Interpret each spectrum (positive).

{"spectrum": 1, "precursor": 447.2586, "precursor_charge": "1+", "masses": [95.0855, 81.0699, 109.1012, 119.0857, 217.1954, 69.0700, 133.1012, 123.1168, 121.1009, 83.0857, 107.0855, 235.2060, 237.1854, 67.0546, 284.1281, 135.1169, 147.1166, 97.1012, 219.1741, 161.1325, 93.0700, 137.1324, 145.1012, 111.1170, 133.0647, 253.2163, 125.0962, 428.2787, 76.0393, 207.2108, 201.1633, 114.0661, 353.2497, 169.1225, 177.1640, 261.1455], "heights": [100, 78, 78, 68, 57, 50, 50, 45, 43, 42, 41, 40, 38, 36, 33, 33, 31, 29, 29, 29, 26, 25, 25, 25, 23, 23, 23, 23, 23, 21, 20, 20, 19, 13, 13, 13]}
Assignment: Ion formula probably C22H39O9+. Retention 4.6 min.
Peaks: m/z 67.0546 C5H7+ | m/z 69.0700 C5H9+ | m/z 81.0699 C6H9+ | m/z 83.0857 C6H11+ | m/z 93.0700 C7H9+ | m/z 95.0855 C7H11+ | m/z 97.1012 C7H13+ | m/z 107.0855 C8H11+ | m/z 109.1012 C8H13+ | m/z 111.1170 C8H15+ | m/z 119.0857 C9H11+ | m/z 121.1009 C9H13+ | m/z 123.1168 C9H15+ | m/z 125.0962 C8H13O+ | m/z 133.0647 C9H9O+ | m/z 133.1012 C10H13+ | m/z 135.1169 C10H15+ | m/z 137.1324 C10H17+ | m/z 145.1012 C11H13+ | m/z 147.1166 C11H15+ | m/z 161.1325 C12H17+ | m/z 169.1225 C10H17O2+ | m/z 177.1640 C13H21+ | m/z 201.1633 C15H21+ | m/z 207.2108 C15H27+ | m/z 217.1954 C16H25+ | m/z 219.1741 C15H23O+ | m/z 235.2060 C16H27O+ | m/z 237.1854 C15H25O2+ | m/z 253.2163 C16H29O2+

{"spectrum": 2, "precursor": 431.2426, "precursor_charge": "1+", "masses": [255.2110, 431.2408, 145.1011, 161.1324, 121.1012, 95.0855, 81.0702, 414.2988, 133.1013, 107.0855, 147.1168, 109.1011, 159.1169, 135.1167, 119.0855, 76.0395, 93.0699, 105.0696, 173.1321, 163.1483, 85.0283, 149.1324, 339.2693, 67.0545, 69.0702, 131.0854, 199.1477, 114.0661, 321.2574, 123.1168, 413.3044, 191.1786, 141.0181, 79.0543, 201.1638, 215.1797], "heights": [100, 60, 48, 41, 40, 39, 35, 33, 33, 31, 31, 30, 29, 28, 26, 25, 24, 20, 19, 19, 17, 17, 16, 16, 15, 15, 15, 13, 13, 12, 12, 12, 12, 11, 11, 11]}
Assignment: [M+H-2H2O]+ of C25H38O8; a weak lead is Androsterone glucuronide, CC12CCC3C(CCC4CC(OC5OC(C(=O)O)C(O)C(O)C5O)CCC43C)C1CCC2=O or something close to it. Class: Steroids and steroid derivatives. Retention 4.6 min.
Ranked candidates for C25H38O8 [M+H-2H2O]+: Androsterone glucuronide, CC12CCC3C(CCC4CC(OC5OC(C(=O)O)C(O)C(O)C5O)CCC43C)C1CCC2=O (0.25) | CC12CCC3C(CCC4CC(OC(=O)C(O)C(O)C(O)C(O)C=O)CCC43C)C1CCC2=O (0.08) | none of these (0.67)
Peaks: m/z 67.0545 C5H7+ | m/z 69.0702 C5H9+ | m/z 79.0543 C6H7+ | m/z 81.0702 C6H9+ | m/z 85.0283 C4H5O2+ | m/z 93.0699 C7H9+ | m/z 95.0855 C7H11+ | m/z 105.0696 C8H9+ | m/z 107.0855 C8H11+ | m/z 109.1011 C8H13+ | m/z 119.0855 C9H11+ | m/z 121.1012 C9H13+ | m/z 123.1168 C9H15+ | m/z 131.0854 C10H11+ | m/z 133.1013 C10H13+ | m/z 135.1167 C10H15+ | m/z 141.0181 C6H5O4+ | m/z 145.1011 C11H13+ | m/z 147.1168 C11H15+ | m/z 149.1324 C11H17+ | m/z 159.1169 C12H15+ | m/z 161.1324 C12H17+ | m/z 163.1483 C12H19+ | m/z 173.1321 C13H17+ | m/z 191.1786 C14H23+ | m/z 199.1477 C15H19+ | m/z 201.1638 C15H21+ | m/z 215.1797 C16H23+ | m/z 255.2110 C19H27+ | m/z 431.2408 precursor

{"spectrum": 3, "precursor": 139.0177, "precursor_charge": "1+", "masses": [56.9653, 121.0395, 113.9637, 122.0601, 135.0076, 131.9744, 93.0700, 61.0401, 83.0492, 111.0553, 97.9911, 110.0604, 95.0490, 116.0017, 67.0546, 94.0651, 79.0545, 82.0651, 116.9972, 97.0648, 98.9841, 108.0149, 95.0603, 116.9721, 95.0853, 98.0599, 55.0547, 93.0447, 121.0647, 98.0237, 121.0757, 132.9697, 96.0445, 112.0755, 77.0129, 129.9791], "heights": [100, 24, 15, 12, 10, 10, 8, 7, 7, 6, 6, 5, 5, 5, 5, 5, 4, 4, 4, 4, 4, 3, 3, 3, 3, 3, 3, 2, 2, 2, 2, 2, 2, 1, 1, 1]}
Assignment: Reads as calcium adduct ion (CaC4H7N2O+). A better scan would help confirm this. Retention 4.6 min.

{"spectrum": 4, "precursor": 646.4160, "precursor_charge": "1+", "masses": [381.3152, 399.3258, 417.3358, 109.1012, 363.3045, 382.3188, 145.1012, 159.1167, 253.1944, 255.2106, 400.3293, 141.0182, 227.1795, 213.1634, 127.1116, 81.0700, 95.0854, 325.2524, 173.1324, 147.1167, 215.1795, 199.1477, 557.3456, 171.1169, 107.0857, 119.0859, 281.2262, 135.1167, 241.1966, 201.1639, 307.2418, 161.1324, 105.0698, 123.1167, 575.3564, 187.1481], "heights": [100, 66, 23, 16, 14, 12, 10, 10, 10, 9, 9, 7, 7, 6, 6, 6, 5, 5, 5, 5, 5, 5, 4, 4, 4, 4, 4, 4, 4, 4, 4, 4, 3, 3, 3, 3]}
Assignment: Ion C33H60NO11+, likely [M+NH4]+ of C33H56O11; structure open. Retention 4.7 min.

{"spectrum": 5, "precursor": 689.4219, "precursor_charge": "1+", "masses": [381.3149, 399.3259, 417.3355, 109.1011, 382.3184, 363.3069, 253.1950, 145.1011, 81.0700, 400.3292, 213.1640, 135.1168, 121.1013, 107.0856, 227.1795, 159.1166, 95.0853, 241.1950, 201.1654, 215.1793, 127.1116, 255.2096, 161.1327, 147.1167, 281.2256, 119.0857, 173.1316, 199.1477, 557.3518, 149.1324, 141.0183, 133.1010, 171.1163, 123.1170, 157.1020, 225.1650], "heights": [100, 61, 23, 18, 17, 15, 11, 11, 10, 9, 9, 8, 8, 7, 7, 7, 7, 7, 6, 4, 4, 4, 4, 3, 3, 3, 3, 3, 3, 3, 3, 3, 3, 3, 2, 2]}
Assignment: Small ions: 159.1166 C12H15+, 145.1011 C11H13+, 135.1168 C10H15+, 121.1013 C9H13+, 109.1011 C8H13+, 107.0856 C8H11+, 95.0853 C7H11+, 81.0700 C6H9+. Retention 4.7 min.

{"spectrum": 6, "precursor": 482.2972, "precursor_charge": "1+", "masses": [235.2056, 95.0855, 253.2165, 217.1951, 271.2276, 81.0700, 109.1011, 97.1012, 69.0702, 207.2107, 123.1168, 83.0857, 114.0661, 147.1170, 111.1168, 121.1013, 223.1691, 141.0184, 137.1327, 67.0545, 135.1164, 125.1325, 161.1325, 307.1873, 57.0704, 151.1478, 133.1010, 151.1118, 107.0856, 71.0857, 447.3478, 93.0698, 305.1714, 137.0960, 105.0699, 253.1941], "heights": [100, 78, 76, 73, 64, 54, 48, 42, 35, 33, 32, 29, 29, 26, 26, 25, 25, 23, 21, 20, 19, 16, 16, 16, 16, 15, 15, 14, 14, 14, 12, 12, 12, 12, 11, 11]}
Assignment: Ion C22H44NO10+, likely [M+NH4]+ of C22H40O10; structure open. Retention 4.7 min.
Peaks: m/z 57.0704 C4H9+ | m/z 67.0545 C5H7+ | m/z 69.0702 C5H9+ | m/z 71.0857 C5H11+ | m/z 81.0700 C6H9+ | m/z 83.0857 C6H11+ | m/z 93.0698 C7H9+ | m/z 95.0855 C7H11+ | m/z 97.1012 C7H13+ | m/z 105.0699 C8H9+ | m/z 107.0856 C8H11+ | m/z 109.1011 C8H13+ | m/z 111.1168 C8H15+ | m/z 121.1013 C9H13+ | m/z 123.1168 C9H15+ | m/z 125.1325 C9H17+ | m/z 133.1010 C10H13+ | m/z 135.1164 C10H15+ | m/z 137.0960 C9H13O+ | m/z 137.1327 C10H17+ | m/z 141.0184 C6H5O4+ | m/z 147.1170 C11H15+ | m/z 151.1118 C10H15O+ | m/z 151.1478 C11H19+ | m/z 161.1325 C12H17+ | m/z 207.2107 C15H27+ | m/z 217.1951 C16H25+ | m/z 223.1691 C14H23O2+ | m/z 235.2056 C16H27O+ | m/z 253.1941 C19H25+ | m/z 253.2165 C16H29O2+ | m/z 271.2276 C16H31O3+

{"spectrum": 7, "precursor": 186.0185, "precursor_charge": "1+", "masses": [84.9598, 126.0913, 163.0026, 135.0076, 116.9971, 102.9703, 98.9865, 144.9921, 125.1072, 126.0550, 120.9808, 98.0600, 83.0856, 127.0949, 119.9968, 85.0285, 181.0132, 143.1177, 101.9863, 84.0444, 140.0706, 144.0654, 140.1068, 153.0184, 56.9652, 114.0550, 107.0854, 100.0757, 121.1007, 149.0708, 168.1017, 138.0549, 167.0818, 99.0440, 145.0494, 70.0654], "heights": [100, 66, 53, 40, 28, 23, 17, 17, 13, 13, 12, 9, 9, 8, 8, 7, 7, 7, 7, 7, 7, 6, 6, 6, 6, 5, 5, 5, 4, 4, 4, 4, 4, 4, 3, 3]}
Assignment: No confident match or formula. Retention 4.7 min.

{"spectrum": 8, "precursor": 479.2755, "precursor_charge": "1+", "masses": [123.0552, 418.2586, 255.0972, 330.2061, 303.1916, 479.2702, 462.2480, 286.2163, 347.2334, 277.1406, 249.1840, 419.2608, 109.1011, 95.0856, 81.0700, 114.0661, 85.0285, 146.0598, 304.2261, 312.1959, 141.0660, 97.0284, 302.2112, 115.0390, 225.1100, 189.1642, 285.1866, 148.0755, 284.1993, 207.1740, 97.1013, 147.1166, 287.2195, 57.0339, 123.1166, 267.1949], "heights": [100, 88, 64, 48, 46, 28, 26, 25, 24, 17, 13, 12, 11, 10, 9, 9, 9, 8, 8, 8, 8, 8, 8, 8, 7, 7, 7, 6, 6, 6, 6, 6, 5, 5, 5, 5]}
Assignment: Ion formula probably C25H39N2O7+. Retention 4.7 min.
Peaks: m/z 57.0339 C3H5O+ | m/z 81.0700 C6H9+ | m/z 85.0285 C4H5O2+ | m/z 95.0856 C7H11+ | m/z 97.0284 C5H5O2+ | m/z 97.1013 C7H13+ | m/z 109.1011 C8H13+ | m/z 115.0390 C5H7O3+ | m/z 123.0552 C6H7N2O+ | m/z 123.1166 C9H15+ | m/z 141.0660 C6H9N2O2+ | m/z 146.0598 C9H8NO+ | m/z 147.1166 C11H15+ | m/z 148.0755 C9H10NO+ | m/z 189.1642 C14H21+ | m/z 207.1740 C14H23O+ | m/z 249.1840 C16H25O2+ | m/z 255.0972 C11H15N2O5+ | m/z 267.1949 C16H27O3+ | m/z 277.1406 C11H21N2O6+ | m/z 284.1993 C19H26NO+ | m/z 286.2163 C19H28NO+ | m/z 302.2112 C19H28NO2+ | m/z 303.1916 C14H27N2O5+ | m/z 304.2261 C19H30NO2+ | m/z 312.1959 C20H26NO2+ | m/z 330.2061 C20H28NO3+ | m/z 347.2334 C20H31N2O3+ | m/z 418.2586 C24H36NO5+ | m/z 462.2480 C25H36NO7+ | m/z 479.2702 precursor

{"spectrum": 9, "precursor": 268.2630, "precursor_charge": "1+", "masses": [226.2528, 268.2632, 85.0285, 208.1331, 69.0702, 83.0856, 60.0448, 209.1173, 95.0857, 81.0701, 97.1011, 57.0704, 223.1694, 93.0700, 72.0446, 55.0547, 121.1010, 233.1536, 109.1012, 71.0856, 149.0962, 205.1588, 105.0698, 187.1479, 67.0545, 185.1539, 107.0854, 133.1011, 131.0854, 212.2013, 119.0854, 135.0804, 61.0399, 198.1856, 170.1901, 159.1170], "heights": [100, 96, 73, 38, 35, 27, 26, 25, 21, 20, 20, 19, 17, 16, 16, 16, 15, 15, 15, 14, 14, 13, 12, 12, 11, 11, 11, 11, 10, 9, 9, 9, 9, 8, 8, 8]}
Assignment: Ion formula probably C17H34NO+. Retention 4.7 min.
Peaks: m/z 55.0547 C4H7+ | m/z 57.0704 C4H9+ | m/z 60.0448 C2H6NO+ | m/z 67.0545 C5H7+ | m/z 69.0702 C5H9+ | m/z 71.0856 C5H11+ | m/z 72.0446 C3H6NO+ | m/z 81.0701 C6H9+ | m/z 83.0856 C6H11+ | m/z 93.0700 C7H9+ | m/z 95.0857 C7H11+ | m/z 97.1011 C7H13+ | m/z 105.0698 C8H9+ | m/z 107.0854 C8H11+ | m/z 109.1012 C8H13+ | m/z 119.0854 C9H11+ | m/z 121.1010 C9H13+ | m/z 133.1011 C10H13+ | m/z 170.1901 C11H24N+ | m/z 198.1856 C12H24NO+ | m/z 212.2013 C13H26NO+ | m/z 226.2528 C15H32N+ | m/z 268.2632 precursor

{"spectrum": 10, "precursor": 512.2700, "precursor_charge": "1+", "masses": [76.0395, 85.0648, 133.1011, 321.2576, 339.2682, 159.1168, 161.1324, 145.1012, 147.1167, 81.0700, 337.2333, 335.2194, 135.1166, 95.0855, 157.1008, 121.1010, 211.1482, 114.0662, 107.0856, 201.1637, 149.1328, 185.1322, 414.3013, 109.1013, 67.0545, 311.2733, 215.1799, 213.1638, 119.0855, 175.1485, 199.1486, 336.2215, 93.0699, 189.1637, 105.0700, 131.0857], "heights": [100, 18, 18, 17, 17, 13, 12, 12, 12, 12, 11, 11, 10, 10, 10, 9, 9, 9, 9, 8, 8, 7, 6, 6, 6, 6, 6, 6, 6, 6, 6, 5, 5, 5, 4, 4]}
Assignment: Ion C26H42NO7S+, likely [M+H]+ of C26H41NO7S; structure open. Retention 4.7 min.
Ranked candidates: CC(CCC(=O)NCC(=O)O)C1CCC2C3CC=C4CC(OS(=O)(=O)O)CCC4(C)C3CCC12C as [M+H]+ (0.27) | CC(CCC(=O)NCC(=O)O)C1CCC2C3C(O)CC4CC(OS(=O)(=O)O)CCC4(C)C3CCC12C as [M+H-H2O]+ (0.05) | none of these (0.68)
Peaks: m/z 67.0545 C5H7+ | m/z 76.0395 C2H6NO2+ | m/z 81.0700 C6H9+ | m/z 85.0648 C5H9O+ | m/z 93.0699 C7H9+ | m/z 95.0855 C7H11+ | m/z 105.0700 C8H9+ | m/z 107.0856 C8H11+ | m/z 109.1013 C8H13+ | m/z 119.0855 C9H11+ | m/z 121.1010 C9H13+ | m/z 131.0857 C10H11+ | m/z 133.1011 C10H13+ | m/z 135.1166 C10H15+ | m/z 145.1012 C11H13+ | m/z 147.1167 C11H15+ | m/z 149.1328 C11H17+ | m/z 157.1008 C12H13+ | m/z 159.1168 C12H15+ | m/z 161.1324 C12H17+ | m/z 175.1485 C13H19+ | m/z 185.1322 C14H17+ | m/z 189.1637 C14H21+ | m/z 199.1486 C15H19+ | m/z 201.1637 C15H21+ | m/z 211.1482 C16H19+ | m/z 213.1638 C16H21+ | m/z 215.1799 C16H23+ | m/z 311.2733 C23H35+ | m/z 321.2576 C24H33+ | m/z 339.2682 C24H35O+ | m/z 414.3013 C26H40NO3+

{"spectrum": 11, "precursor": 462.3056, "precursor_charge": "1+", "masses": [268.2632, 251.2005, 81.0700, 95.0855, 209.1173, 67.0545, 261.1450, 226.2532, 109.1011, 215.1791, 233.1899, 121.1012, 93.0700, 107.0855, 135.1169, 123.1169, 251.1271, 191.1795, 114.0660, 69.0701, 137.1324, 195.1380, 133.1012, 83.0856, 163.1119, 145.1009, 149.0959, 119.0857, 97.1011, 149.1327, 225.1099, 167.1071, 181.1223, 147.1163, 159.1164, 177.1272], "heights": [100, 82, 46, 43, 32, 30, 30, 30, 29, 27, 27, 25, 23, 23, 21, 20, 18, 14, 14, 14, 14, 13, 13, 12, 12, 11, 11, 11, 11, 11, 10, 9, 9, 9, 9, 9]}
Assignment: Ion formula probably C23H44NO8+. This spectrum alone may not be enough to confirm it. Retention 4.7 min.
Peaks: m/z 67.0545 C5H7+ | m/z 69.0701 C5H9+ | m/z 81.0700 C6H9+ | m/z 83.0856 C6H11+ | m/z 93.0700 C7H9+ | m/z 95.0855 C7H11+ | m/z 97.1011 C7H13+ | m/z 107.0855 C8H11+ | m/z 109.1011 C8H13+ | m/z 119.0857 C9H11+ | m/z 121.1012 C9H13+ | m/z 123.1169 C9H15+ | m/z 133.1012 C10H13+ | m/z 135.1169 C10H15+ | m/z 137.1324 C10H17+ | m/z 145.1009 C11H13+ | m/z 147.1163 C11H15+ | m/z 149.0959 C10H13O+ | m/z 149.1327 C11H17+ | m/z 159.1164 C12H15+ | m/z 163.1119 C11H15O+ | m/z 167.1071 C10H15O2+ | m/z 177.1272 C12H17O+ | m/z 181.1223 C11H17O2+ | m/z 191.1795 C14H23+ | m/z 195.1380 C12H19O2+ | m/z 209.1173 C12H17O3+ | m/z 215.1791 C16H23+ | m/z 226.2532 C15H32N+ | m/z 233.1899 C16H25O+ | m/z 251.1271 C14H19O4+ | m/z 251.2005 C16H27O2+ | m/z 268.2632 C17H34NO+

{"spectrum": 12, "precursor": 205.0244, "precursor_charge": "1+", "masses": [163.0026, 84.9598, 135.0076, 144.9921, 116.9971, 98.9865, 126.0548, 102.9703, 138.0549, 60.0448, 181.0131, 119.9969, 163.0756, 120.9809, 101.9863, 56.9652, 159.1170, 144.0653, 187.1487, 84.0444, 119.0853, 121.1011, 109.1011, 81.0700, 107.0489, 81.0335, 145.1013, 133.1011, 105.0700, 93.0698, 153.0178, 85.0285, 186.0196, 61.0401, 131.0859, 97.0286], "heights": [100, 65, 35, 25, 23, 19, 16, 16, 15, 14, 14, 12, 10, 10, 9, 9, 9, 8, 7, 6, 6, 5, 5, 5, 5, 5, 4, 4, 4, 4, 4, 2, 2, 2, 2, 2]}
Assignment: Reads as calcium adduct ion (CaC3H9N4O4+). Retention 4.7 min.

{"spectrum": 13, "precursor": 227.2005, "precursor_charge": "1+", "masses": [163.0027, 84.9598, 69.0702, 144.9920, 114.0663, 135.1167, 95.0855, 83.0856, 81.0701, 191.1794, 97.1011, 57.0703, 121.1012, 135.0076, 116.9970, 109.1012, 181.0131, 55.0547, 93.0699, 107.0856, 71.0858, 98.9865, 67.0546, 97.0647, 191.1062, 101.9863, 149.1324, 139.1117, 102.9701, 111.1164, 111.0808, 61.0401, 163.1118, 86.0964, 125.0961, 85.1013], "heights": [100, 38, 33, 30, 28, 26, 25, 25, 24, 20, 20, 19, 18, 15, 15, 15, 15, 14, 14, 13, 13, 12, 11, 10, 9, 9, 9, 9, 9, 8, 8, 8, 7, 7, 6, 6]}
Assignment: Ion formula C14H27O2+; adduct and structure open. A better scan would help confirm this. Retention 4.7 min.

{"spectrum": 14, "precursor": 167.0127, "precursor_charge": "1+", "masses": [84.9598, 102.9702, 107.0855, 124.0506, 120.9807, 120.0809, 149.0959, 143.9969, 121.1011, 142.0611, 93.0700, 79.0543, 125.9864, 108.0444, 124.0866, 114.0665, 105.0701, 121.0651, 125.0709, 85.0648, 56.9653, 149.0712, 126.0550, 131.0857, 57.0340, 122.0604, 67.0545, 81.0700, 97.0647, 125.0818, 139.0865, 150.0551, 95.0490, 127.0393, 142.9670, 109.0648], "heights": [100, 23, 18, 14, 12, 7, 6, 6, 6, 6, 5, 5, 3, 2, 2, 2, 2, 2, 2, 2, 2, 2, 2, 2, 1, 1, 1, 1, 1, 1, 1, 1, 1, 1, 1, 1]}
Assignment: Likely inorganic or metal-containing ion. A better scan would help confirm this. Retention 4.8 min.

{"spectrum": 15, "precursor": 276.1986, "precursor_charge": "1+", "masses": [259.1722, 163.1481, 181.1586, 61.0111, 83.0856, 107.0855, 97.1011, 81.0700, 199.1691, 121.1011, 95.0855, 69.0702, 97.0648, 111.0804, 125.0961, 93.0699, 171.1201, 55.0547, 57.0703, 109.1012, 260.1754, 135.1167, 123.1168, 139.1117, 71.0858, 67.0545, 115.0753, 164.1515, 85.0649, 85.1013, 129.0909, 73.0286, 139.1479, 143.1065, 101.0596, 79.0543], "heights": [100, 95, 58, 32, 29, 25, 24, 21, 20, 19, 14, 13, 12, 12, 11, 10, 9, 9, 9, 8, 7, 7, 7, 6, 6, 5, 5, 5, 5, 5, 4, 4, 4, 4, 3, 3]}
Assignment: Precursor loses NH3 to 259.1722. Formula candidates: C14H30NO2S+, score 0.88. Top candidate: [M+H]+ of C14H29NO2S. Assuming C14H30NO2S+: peaks explained: 259.1722 C14H27O2S+, 199.1691 C12H23O2+, 181.1586 C12H21O+, 171.1201 C10H19S+, 163.1481 C12H19+, 139.1117 C9H15O+, 135.1167 C10H15+, 129.0909 C7H13O2+, 125.0961 C8H13O+, 123.1168 C9H15+, 121.1011 C9H13+, 115.0753 C6H11O2+, 111.0804 C7H11O+, 109.1012 C8H13+, 107.0855 C8H11+, 97.1011 C7H13+, 97.0648 C6H9O+, 95.0855 C7H11+, 93.0699 C7H9+, 85.1013 C6H13+, 85.0649 C5H9O+, 83.0856 C6H11+, 81.0700 C6H9+, 73.0286 C3H5O2+, 71.0858 C5H11+, 69.0702 C5H9+, 67.0545 C5H7+, 61.0111 C2H5S+, 57.0703 C4H9+, 55.0547 C4H7+. Retention 4.8 min.

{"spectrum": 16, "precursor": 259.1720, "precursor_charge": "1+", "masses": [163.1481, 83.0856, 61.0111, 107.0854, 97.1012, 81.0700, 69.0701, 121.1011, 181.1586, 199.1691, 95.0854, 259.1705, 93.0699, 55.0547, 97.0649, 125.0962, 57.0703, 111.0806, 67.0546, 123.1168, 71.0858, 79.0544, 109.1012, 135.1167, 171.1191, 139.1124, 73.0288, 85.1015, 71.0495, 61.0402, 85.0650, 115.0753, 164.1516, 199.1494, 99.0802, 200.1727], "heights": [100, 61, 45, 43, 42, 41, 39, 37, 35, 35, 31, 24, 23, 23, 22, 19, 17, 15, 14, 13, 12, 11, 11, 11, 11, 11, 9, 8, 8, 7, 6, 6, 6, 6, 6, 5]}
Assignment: Formula candidates: C14H27O2S+, score 0.65. Assuming C14H27O2S+: fragments: 199.1691 C12H23O2+, 181.1586 C12H21O+, 163.1481 C12H19+, 139.1124 C9H15O+, 135.1167 C10H15+, 125.0962 C8H13O+, 123.1168 C9H15+, 121.1011 C9H13+, 115.0753 C6H11O2+, 111.0806 C7H11O+, 109.1012 C8H13+, 107.0854 C8H11+, 99.0802 C6H11O+, 97.1012 C7H13+, 97.0649 C6H9O+, 95.0854 C7H11+, 93.0699 C7H9+, 85.1015 C6H13+, 85.0650 C5H9O+, 83.0856 C6H11+, 81.0700 C6H9+, 79.0544 C6H7+, 73.0288 C3H5O2+, 71.0858 C5H11+, 71.0495 C4H7O+, 69.0701 C5H9+, 67.0546 C5H7+, 61.0111 C2H5S+, 57.0703 C4H9+, 55.0547 C4H7+. Retention 4.8 min.

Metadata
Organism or sample type: Homo sapiens
MS platform: Q Exactive
Preparation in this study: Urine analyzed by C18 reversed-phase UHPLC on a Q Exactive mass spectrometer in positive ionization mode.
Material: urine
Clinical group: type 1 diabetes
Method: C18 RP-UHPLC positive mode, Q Exactive
Project: SEED Grants - - Urine
Tags: GNPS, Urine, SEED Grants, Metabolomics
